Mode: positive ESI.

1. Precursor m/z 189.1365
>25%: 84.0808 [C5H10N+]	144.1138 [C6H14N3O+ (loss of CH3NO)]	189.1363 [precursor]
-> Ion formula C7H17N4O2+; adduct and structure open. Likely class: Carboxylic acids and derivatives. This scan alone may not settle the call. (p = 0.98). Retention time: 16.7 min. Energy setting: 20.

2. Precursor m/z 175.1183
>25%: 70.0655 [C4H8N+]	116.0699 [C5H10NO2+ (piece *CCCC(N)C(=O)O)]
-> [M+H]+ of C6H14N4O2, probably Arginine, NC(N)=NCCCC(N)C(=O)O. Likely class: Carboxylic acids and derivatives. (p = 0.78). Retention time: 16.8 min. Energy setting: 20.
Candidates for C6H14N4O2 [M+H]+, with the chance of each: Arginine, NC(N)=NCCCC(N)C(=O)O (78%) | none of these (22%)

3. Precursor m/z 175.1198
>25%: 70.0654 [C4H8N+] | 5-25%: 116.0713 [C5H10NO2+ (piece *CCCC(N)C(=O)O)]
-> [M+H]+ of C6H14N4O2, probably Arginine, NC(N)=NCCCC(N)C(=O)O. Likely class: Carboxylic acids and derivatives. (p = 0.78). Retention time: 16.8 min. Energy setting: 20.
Candidates for C6H14N4O2 [M+H]+, with the chance of each: Arginine, NC(N)=NCCCC(N)C(=O)O (78%) | none of these (22%)

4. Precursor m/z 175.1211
>25%: 70.0650 [C4H8N+]	116.0712 [C5H10NO2+ (loss of CH5N3)] | 5-25%: 118.0872 [C5H12NO2+ (loss of CH3N3)]
-> Tentatively Arginine, NC(N)=NCCCC(N)C(=O)O (C6H14N4O2, [M+H]+). Likely class: Carboxylic acids and derivatives. This scan alone may not settle the call. (p = 0.63). Retention time: 16.8 min. Energy setting: 20.
Candidates for C6H14N4O2 [M+H]+, with the chance of each: Arginine, NC(N)=NCCCC(N)C(=O)O (63%) | none of these (37%)

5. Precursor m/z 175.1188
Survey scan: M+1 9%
>25%: 70.0652 [C4H8N+]	116.0710 [C5H10NO2+ (piece *CCCC(N)C(=O)O)] | 5-25%: 175.1198 [precursor]	130.0983 [C5H12N3O+ (loss of CH3NO)]	158.0930 [C6H12N3O2+ (loss of NH3)] | <5%: 71.0690	72.0814 [C4H10N+]	71.0492	112.0875	117.0751
-> [M+H]+ of C6H14N4O2, probably Arginine, NC(N)=NCCCC(N)C(=O)O. Likely class: Carboxylic acids and derivatives. (p = 0.85). Retention time: 17.0 min. Energy setting: 20.
Candidates for C6H14N4O2 [M+H]+, with the chance of each: Arginine, NC(N)=NCCCC(N)C(=O)O (85%) | none of these (15%)

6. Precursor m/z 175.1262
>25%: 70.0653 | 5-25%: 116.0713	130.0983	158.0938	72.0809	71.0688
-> By mass alone: 72.0809 C4H10N+, 70.0653 C4H8N+. Formula candidates: C8H19N2S+, score 0.16. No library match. Retention time: 17.0 min. Energy setting: 20.

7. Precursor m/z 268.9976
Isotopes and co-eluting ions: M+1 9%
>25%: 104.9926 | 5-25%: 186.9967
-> Reads as salt cluster ion (C6H9O6Na4+). (p = 0.97). Retention time: 17.1 min. Energy setting: 20.

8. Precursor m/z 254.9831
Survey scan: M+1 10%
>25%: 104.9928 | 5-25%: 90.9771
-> Reads as salt cluster ion (C5H7O6Na4+). (p = 0.97). Retention time: 17.1 min. Energy setting: 20.

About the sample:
Source: Homo sapiens
Acquired on: Bruker Impact II QqTOF
Method: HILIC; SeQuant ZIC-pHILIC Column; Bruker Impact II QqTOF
Clinical group: compensated NAFLD-related cirrhosis
Material: serum
Sample: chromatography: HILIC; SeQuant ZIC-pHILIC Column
Project: Cirrhosis-related metabolomics study
